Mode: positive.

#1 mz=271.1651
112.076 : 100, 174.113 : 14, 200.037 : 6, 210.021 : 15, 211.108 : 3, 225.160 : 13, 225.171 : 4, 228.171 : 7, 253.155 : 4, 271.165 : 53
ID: C13H23N2O4+; most likely C13H22N2O4 as [M+H]+. No structure assigned. Class: Carboxylic acids and derivatives. This scan alone may not settle the call. Confidence 0.92. Eluted at 88 s.
Peak formulas, by exact mass: 271.165 = precursor; 253.155 = C13H21N2O3+ loss of H2O; 225.160 = C12H21N2O2+ loss of CH2O2; 174.113 = C8H16NO3+ loss of C5H7NO; 112.076 = C6H10NO+ loss of C7H13NO3

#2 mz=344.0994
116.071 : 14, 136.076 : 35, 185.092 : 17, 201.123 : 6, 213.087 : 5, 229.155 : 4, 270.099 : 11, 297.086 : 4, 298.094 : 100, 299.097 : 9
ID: C15H14N5O5+; most likely C15H13N5O5 as [M+H]+. No structure assigned. Confidence 0.71. Eluted at 104 s.
Peak formulas, by exact mass: 298.094 = C14H12N5O3+ loss of CH2O2; 270.099 = C13H12N5O2+ loss of C2H2O3; 136.076 = C8H10NO+

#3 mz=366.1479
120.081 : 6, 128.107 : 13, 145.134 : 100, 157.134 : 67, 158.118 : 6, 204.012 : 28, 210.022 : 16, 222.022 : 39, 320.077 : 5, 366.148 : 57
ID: Tentative formulas, best first: C17H24N3O4S+ (score 0.59, explains 83%). Top candidate: [M+H]+ of C17H23N3O4S. Assuming C17H24N3O4S+: fragment formulas: 222.022 C10H8NO3S+, 210.022 C9H8NO3S+, 204.012 C10H6NO2S+, 158.118 C8H16NO2+, 157.134 C8H17N2O+, 145.134 C7H17N2O+, 128.107 C7H14NO+, 120.081 C8H10N+. Eluted at 106 s.

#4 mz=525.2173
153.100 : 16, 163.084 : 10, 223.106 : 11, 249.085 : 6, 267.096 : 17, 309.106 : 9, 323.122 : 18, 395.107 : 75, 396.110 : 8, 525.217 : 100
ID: C21H34N4NaO10+; most likely C21H34N4O10 as [M+Na]+. No structure assigned. This ion alone may not settle the call. Confidence 0.76. Eluted at 134 s.
Peak formulas, by exact mass: 525.217 = precursor; 395.107 = C15H20N2NaO9+ loss of C6H14N2O; 323.122 = C13H20N2NaO6+; 309.106 = C12H18N2NaO6+; 267.096 = C10H16N2NaO5+; 249.085 = C10H14N2NaO4+; 223.106 = C9H16N2NaO3+; 163.084 = C7H12N2NaO+; 153.100 = C6H14N2NaO+

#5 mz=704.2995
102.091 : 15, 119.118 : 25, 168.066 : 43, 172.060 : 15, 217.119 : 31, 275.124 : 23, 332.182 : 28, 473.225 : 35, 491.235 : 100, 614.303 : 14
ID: Tentative formulas, best first: C29H46N5O15+ (score 0.42, explains 100%). Small ions: 172.060 C7H10NO4+, 168.066 C8H10NO3+, 119.118 C5H15N2O+, 102.091 C5H12NO+. Eluted at 138 s.

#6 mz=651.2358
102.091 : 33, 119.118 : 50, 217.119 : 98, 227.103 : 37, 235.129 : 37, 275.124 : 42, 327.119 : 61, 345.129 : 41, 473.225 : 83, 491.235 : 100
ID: Tentative formulas, best first: C25H39N4O16+ (score 0.43, explains 96%). Small ions: 119.118 C5H15N2O+, 102.091 C5H12NO+. Eluted at 139 s.

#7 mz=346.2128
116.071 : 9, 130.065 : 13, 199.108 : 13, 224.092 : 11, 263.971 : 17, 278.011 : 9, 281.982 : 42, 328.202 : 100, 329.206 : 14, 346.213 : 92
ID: Best ion formula, uncertain: C19H28N3O3+. Confidence 0.72. Eluted at 155 s.
Peak formulas, by exact mass: 346.213 = precursor; 328.202 = C19H26N3O2+ loss of H2O; 199.108 = C9H15N2O3+ loss of C10H13N; 130.065 = C9H8N+; 116.071 = C5H10NO2+

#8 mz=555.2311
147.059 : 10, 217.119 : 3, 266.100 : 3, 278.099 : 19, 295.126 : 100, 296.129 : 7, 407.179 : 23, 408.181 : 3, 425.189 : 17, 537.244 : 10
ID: Tentative formulas, best first: C27H36N2NaO9+ (score 0.13, explains 85%). Eluted at 161 s.

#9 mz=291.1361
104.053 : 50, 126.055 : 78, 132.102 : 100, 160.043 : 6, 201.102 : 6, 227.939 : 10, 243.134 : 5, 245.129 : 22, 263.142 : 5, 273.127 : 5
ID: C15H19N2O4+; most likely C15H18N2O4 as [M+H]+. No structure assigned. Confidence 0.76. Eluted at 178 s.
Peak formulas, by exact mass: 245.129 = C14H17N2O2+ loss of CH2O2; 201.102 = C12H13N2O+ loss of C3H6O3; 132.102 = C6H14NO2+ loss of C9H5NO2; 126.055 = C6H8NO2+ loss of C9H11NO2

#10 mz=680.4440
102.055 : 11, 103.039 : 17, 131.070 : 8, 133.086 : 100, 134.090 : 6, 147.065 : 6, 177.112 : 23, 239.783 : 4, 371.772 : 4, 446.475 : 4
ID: Small ions: 133.086 C6H13O3+, 131.070 C6H11O3+, 103.039 C4H7O3+, 102.055 C4H8NO2+. Commonly read as 133.086 (polyethylene glycol unit), though other structures fit. Eluted at 186 s.

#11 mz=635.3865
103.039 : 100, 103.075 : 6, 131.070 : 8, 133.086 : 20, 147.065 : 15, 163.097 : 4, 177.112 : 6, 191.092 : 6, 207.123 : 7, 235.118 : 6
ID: Tentatively HO-PEG14-OH, OCCOCCOCCOCCOCCOCCOCCOCCOCCOCCOCCOCCOCCOCCO or a related isomer (C28H58O15, [M+H]+). Confidence 0.69. Eluted at 186 s.
Candidates for C28H58O15 [M+H]+, with the chance of each: HO-PEG14-OH, OCCOCCOCCOCCOCCOCCOCCOCCOCCOCCOCCOCCOCCOCCO: 0.31; COCCOCCOCCOCCOCCOCCOCCOCCOCCOCCOCCOCCOCC(O)CO: 0.06; none of these: 0.63
Peak formulas, by exact mass: 235.118 = C10H19O6+; 207.123 = C9H19O5+; 191.092 = C8H15O5+; 177.112 = C8H17O4+; 163.097 = C7H15O4+; 147.065 = C6H11O4+; 133.086 = C6H13O3+; 131.070 = C6H11O3+; 103.075 = C5H11O2+; 103.039 = C4H7O3+

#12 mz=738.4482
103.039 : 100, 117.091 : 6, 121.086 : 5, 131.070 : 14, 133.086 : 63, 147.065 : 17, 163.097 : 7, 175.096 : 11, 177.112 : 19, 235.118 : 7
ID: C32H68NO17+; most likely C32H64O17 as [M+NH4]+. No structure assigned. Confidence 0.81. Eluted at 195 s.
Candidates, with the chance of each: CCOC(=O)COCCOCCOCCOCCOCCOCCOCCOCCOCCOCCOCCOCCOCCOCCO as [M+NH4]+ (in silico): 0.07; CC(=O)OCCOCCOCCOCCOCCOCCOCCOCCOCCOCCOCCOCCOCCOCCOCCO as [M+NH4]+: 0.04; NOCCOCCOCCOCCOCCOCCOCCOCCOCCOCCOCCOCCOCCOCCOCCOCCO as [M+H]+: 0.04; none of these: 0.85
Peak formulas, by exact mass: 235.118 = C10H19O6+; 177.112 = C8H17O4+; 175.096 = C8H15O4+; 163.097 = C7H15O4+; 147.065 = C6H11O4+; 133.086 = C6H13O3+; 131.070 = C6H11O3+; 121.086 = C5H13O3+; 117.091 = C6H13O2+; 103.039 = C4H7O3+

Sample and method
Source: Flavobacterium sp. GV030
Instrument: Q Exactive
Sample metadata: strain: Flavobacterium sp. GV030; medium: R2A; extract: methanol-water (1:1); material: culture supernatant; method: C18 reverse phase, positive mode, Q Exactive
Data set: Populus trees 153 microbial isolates
Keywords: Populus tree, Plant-microbiome
